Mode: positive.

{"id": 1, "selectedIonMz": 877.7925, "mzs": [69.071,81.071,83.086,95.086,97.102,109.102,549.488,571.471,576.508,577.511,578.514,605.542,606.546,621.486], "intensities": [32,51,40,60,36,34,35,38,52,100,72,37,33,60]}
Fragments with one fitting formula: 109.102 C8H13+, 97.102 C7H13+, 95.086 C7H11+, 83.086 C6H11+, 81.071 C6H9+, 69.071 C5H9+. The spectrum may be mixed. RT = 20.0 min Collision energy 27.5.

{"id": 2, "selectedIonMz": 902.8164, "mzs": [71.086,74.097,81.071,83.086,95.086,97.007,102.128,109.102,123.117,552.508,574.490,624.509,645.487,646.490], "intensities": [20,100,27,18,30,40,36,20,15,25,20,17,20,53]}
Assigned ions: 95.086 C7H11+, 81.071 C6H9+. Best ion formula, uncertain: C57H108NO6+. RT = 20.0 min Collision energy 27.5.

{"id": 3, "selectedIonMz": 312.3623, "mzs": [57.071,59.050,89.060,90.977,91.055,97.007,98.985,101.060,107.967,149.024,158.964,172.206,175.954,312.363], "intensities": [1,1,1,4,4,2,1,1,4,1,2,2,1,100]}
Fragments with one fitting formula: 101.060 C5H9O2+, 91.055 C7H7+, 89.060 C4H9O2+, 59.050 C3H7O+, 57.071 C4H9+. RT = 20.0 min Collision energy 27.5.

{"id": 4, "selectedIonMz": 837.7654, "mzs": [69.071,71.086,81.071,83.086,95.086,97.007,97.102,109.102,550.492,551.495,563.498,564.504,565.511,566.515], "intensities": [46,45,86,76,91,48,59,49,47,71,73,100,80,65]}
Ion formula C51H101N2O6+; adduct and structure open. This ion alone may not settle the call. RT = 19.9 min Collision energy 27.5.

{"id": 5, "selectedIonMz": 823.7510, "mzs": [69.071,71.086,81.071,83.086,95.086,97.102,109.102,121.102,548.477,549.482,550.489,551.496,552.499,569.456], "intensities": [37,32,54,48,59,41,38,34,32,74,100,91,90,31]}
Best ion formula, uncertain: C50H99N2O6+. This ion alone may not settle the call. RT = 20.0 min Collision energy 27.5.

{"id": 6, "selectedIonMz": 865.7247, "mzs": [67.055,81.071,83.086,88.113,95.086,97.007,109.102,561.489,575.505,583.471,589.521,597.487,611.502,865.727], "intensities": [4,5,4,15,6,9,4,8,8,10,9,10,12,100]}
Ion formula C54H98NaO6+; adduct and structure open. Class: Glycerolipids. This scan alone may not settle the call. RT = 19.9 min Collision energy 27.5.

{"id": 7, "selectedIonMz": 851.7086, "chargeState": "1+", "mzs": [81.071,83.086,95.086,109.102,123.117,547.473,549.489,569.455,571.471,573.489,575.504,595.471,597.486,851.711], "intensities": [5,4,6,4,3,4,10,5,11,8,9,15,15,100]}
Fragment formulas: 597.486 C37H66NaO4+, 595.471 C37H64NaO4+. Ion C53H96NaO6+, likely [M+Na]+ of C53H96O6; structure open. RT = 19.8 min Collision energy 27.5.

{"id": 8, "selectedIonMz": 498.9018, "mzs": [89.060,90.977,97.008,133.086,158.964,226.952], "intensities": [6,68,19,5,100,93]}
Reads as salt cluster ion (C7H3O10F6Na6+). RT = 19.8 min Collision energy 27.5.

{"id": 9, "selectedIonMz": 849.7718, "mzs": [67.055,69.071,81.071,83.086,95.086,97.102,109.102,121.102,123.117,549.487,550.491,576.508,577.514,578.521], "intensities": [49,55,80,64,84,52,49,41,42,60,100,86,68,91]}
Best ion formula, uncertain: C53H102NO6+. What was isolated is the M+1 isotope of that ion. RT = 20.0 min Collision energy 27.5.

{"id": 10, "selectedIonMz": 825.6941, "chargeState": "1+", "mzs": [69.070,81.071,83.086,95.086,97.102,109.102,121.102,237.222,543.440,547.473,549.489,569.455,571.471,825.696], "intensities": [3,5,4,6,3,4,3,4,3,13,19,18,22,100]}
Peaks explained: 571.471 C35H64NaO4+, 569.455 C35H62NaO4+. Best ion formula, uncertain: C51H94NaO6+. RT = 19.9 min Collision energy 27.5.

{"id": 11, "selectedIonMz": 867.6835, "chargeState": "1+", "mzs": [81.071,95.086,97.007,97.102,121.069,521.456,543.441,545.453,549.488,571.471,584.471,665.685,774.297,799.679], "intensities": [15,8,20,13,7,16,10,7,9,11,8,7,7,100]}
Ion formula C53H96KO6+; adduct and structure open. This ion alone may not settle the call. RT = 19.9 min Collision energy 27.5.

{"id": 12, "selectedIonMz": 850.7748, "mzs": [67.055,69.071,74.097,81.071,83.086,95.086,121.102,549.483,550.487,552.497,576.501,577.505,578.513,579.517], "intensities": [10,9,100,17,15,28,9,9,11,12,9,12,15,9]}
Fragments with one fitting formula: 121.102 C9H13+, 95.086 C7H11+, 83.086 C6H11+, 81.071 C6H9+, 74.097 C4H12N+, 69.071 C5H9+, 67.055 C5H7+. RT = 19.8 min Collision energy 27.5.

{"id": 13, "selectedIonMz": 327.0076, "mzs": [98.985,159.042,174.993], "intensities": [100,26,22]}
Best ion formula, uncertain: C9H19Cl3O4P+. RT = 19.9 min Collision energy 27.5.

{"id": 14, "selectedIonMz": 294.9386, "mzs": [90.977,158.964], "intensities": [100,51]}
Reads as inorganic or metal-containing ion. RT = 19.8 min Collision energy 27.5.

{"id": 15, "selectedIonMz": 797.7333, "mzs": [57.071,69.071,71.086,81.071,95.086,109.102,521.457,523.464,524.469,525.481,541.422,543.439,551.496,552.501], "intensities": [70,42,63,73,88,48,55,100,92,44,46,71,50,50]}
Fragments with one fitting formula: 109.102 C8H13+, 95.086 C7H11+, 81.071 C6H9+, 71.086 C5H11+, 69.071 C5H9+, 57.071 C4H9+. RT = 19.9 min Collision energy 27.5.

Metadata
Source: Homo sapiens
Mass spectrometer: Thermo Q Exactive Orbitrap
This injection: material: Adipocyte spheroids; extract: hexane phase; time: day 12; method: hexane phase; reversed phase C18; positive mode; strain: TERT-hWA; treatment: adipogenic differentiation cocktail
Dataset: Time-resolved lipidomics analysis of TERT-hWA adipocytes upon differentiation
